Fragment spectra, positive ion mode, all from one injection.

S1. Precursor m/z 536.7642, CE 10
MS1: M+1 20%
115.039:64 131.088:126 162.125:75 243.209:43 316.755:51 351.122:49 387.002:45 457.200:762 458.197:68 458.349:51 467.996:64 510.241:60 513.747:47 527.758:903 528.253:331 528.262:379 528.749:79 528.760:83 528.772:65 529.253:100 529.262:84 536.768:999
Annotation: Reads as multiply charged ion. This ion alone may not settle the call. Elutes at 268 s.

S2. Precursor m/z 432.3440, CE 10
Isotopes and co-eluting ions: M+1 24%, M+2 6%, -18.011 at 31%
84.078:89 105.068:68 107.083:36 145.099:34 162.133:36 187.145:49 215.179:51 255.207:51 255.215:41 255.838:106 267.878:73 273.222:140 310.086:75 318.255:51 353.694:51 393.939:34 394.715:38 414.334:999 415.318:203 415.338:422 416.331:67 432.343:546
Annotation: Tentative composition C27H46NO3+. Elutes at 267 s.
Annotated peaks: 432.343 = C27H46NO3+ precursor | 415.318 = C27H43O3+ (NH3 lost) | 414.334 = C27H44NO2+ (H2O lost) | 273.222 = C19H29O+ | 215.179 = C16H23+ | 105.068 = C8H9+

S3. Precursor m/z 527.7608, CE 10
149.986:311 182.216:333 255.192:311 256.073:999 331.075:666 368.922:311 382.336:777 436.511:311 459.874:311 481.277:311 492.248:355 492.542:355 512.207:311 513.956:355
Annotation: Reads as multiply charged ion. This ion alone may not settle the call. The spectrum may be mixed. Elutes at 267 s.

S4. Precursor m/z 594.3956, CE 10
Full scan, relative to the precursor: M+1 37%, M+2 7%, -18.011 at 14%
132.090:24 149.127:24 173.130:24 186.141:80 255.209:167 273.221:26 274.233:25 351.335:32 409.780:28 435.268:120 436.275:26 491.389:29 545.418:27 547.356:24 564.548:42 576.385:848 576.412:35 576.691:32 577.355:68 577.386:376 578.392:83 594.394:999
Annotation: Tentative composition C33H56NO8+. A better scan would help confirm this. Elutes at 268 s.
Annotated peaks: 594.394 = C33H56NO8+ precursor | 576.385 = C33H54NO7+ (H2O lost) | 255.209 = C19H27+

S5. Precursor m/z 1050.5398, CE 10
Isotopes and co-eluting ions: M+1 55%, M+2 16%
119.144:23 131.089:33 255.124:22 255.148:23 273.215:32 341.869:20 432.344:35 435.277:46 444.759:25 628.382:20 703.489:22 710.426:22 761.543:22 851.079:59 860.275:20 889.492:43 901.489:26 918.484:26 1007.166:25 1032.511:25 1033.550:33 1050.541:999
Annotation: Tentative composition C50H84NO22+. A better scan would help confirm this. Elutes at 268 s.
Annotated peaks: 1050.541 = C50H84NO22+ precursor | 1032.511 = C50H80O22+• | 901.489 = C49H73O15+ | 761.543 = C44H75NO9+• | 710.426 = C34H64NO14+ | 703.489 = C37H69NO11+• | 628.382 = C36H54NO8+ | 435.277 = C28H37NO3+• | 432.344 = C27H46NO3+ | 255.124 = C16H17NO2+•

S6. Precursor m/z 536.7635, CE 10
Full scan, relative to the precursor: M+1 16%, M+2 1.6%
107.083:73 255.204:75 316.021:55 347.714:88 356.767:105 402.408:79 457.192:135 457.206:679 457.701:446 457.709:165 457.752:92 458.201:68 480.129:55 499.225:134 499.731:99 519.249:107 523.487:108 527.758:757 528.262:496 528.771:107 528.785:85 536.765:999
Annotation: Reads as multiply charged ion. This ion alone may not settle the call. Elutes at 268 s.

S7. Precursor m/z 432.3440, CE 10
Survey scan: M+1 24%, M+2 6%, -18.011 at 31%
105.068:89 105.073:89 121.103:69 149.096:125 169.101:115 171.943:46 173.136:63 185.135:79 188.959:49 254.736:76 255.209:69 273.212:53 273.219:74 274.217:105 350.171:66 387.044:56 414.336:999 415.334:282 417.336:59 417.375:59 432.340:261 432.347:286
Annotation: Tentative composition C27H46NO3+. Elutes at 268 s.
Annotated peaks: 432.347 = C27H46NO3+ precursor | 414.336 = C27H44NO2+ (H2O lost) | 274.217 = C18H28NO+ | 273.219 = C19H29O+ | 255.209 = C19H27+ | 169.101 = C13H13+ | 149.096 = C10H13O+

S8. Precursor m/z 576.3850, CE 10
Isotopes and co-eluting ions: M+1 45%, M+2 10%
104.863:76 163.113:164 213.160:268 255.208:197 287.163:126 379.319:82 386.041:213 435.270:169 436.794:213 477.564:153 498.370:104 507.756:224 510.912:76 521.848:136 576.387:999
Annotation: Tentative composition C33H54NO7+. This ion alone may not settle the call. Elutes at 267 s.

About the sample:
Acquired on: Waters SYNAPT G2-S
